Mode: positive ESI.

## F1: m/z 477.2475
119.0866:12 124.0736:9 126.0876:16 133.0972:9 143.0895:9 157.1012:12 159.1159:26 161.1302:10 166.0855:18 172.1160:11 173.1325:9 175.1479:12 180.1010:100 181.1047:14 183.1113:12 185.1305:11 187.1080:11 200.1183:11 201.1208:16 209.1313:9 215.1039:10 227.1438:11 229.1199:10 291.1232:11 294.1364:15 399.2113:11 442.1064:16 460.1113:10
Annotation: Best ion formula, uncertain: C26H37O8+. Another ion of the same compound would help confirm this. Retention 306 s.

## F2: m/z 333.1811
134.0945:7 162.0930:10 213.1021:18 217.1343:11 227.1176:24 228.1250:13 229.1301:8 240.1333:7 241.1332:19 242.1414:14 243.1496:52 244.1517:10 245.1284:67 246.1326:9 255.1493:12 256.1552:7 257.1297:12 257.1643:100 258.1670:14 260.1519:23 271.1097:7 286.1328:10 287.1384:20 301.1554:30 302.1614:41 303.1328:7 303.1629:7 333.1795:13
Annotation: Probably not a sample metabolite as such: calcium adduct ion, CaC17H29N2O2+. Confidence 0.59. Retention 314 s.

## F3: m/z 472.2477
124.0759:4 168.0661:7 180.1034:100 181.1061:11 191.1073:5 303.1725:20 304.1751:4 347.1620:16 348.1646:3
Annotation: Ranked ion formulas (unconfirmed): C23H39NO7P+, score 0.25. Retention 315 s.

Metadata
Organisms in the study include: Homo sapiens, Rattus norvegicus
Mass spectrometer: maXis
Preparation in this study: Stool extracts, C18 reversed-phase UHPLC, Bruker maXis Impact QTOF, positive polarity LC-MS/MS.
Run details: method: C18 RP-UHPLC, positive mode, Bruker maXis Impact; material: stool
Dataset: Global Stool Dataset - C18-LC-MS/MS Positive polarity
Keywords: Stool
Repository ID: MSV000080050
